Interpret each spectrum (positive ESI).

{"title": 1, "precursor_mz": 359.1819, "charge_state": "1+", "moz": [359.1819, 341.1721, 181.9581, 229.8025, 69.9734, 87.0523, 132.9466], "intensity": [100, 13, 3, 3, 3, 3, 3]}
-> Tentative composition C19H28NaO5+. Retention 4.9 min.

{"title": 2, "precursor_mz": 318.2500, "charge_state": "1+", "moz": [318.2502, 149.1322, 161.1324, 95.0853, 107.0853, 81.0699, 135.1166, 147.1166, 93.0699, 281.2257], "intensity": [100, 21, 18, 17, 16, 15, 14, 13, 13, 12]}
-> Likely formula C21H32O2 ([M+H]+, ion C21H33O2+). The selected precursor is its M+1 isotope peak. Confidence 0.74. Retention 5.1 min.

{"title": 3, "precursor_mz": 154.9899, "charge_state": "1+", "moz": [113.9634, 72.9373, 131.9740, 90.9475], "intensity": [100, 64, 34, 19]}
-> Reads as inorganic or metal-containing ion. Confidence 0.80. Retention 5.1 min.

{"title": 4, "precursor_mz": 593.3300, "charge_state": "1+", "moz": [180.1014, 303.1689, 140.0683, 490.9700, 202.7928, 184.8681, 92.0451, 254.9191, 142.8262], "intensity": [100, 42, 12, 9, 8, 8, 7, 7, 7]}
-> [M+H]+ of C33H44N4O6; best candidate, uncertain: Urobilinogen, CCC1=C(C)C(Cc2[nH]c(Cc3[nH]c(CC4NC(=O)C(C)=C4CC)c(C)c3CCC(=O)O)c(CCC(=O)O)c2C)NC1=O. Class: Tetrapyrroles and derivatives. Confidence 0.68. Retention 5.1 min.
Peak assignments: m/z 303.1689 C17H23N2O3+ | m/z 180.1014 C10H14NO2+ | m/z 140.0683 C5H8N4O+•
Chance of each structure for C33H44N4O6 [M+H]+: Urobilinogen, CCC1=C(C)C(Cc2[nH]c(Cc3[nH]c(CC4NC(=O)C(C)=C4CC)c(C)c3CCC(=O)O)c(CCC(=O)O)c2C)NC1=O: 0.68 | something else: 0.32

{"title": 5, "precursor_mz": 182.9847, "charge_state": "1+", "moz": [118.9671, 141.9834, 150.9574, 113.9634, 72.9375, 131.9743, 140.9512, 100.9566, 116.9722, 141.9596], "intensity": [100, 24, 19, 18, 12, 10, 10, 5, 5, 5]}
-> Reads as inorganic or metal-containing ion. Confidence 0.80. Retention 5.1 min.

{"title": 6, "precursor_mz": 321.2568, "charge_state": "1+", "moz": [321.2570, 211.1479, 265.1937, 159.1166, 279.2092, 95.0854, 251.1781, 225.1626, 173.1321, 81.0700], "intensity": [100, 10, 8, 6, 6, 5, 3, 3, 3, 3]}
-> Tentative composition C24H33+. May be an in-source fragment. Confidence 0.69. Retention 5.1 min.
Peak assignments: m/z 321.2570 C24H33+ precursor | m/z 265.1937 C20H25+ | m/z 251.1781 C19H23+ | m/z 225.1626 C17H21+ | m/z 211.1479 C16H19+ | m/z 173.1321 C13H17+ | m/z 159.1166 C12H15+ | m/z 95.0854 C7H11+ | m/z 81.0700 C6H9+

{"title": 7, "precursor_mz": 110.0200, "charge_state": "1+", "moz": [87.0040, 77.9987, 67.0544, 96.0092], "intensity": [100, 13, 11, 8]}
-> Reads as magnesium adduct ion (MgC2H4N3O+). A better scan would help confirm this. Confidence 0.90. Retention 5.2 min.

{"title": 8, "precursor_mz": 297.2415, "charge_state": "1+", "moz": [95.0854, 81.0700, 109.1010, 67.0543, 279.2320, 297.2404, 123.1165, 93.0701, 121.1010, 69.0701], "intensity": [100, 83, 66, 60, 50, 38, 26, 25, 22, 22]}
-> A weak lead: FA 18:1;O2, C18H34O4, [M+H-H2O]+. Confidence 0.55. Retention 5.3 min.
Peak assignments: m/z 297.2404 C18H33O3+ precursor | m/z 279.2320 C18H31O2+ | m/z 123.1165 C9H15+ | m/z 121.1010 C9H13+ | m/z 109.1010 C8H13+ | m/z 95.0854 C7H11+ | m/z 93.0701 C7H9+ | m/z 81.0700 C6H9+ | m/z 69.0701 C5H9+ | m/z 67.0543 C5H7+

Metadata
Organism or sample type: Rattus
Acquired on: Q Exactive
Preparation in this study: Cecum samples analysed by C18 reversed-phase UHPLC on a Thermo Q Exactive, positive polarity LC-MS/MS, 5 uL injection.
Material: cecum
Method: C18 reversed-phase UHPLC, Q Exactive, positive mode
Project: SEED - Rat Cecum
MassIVE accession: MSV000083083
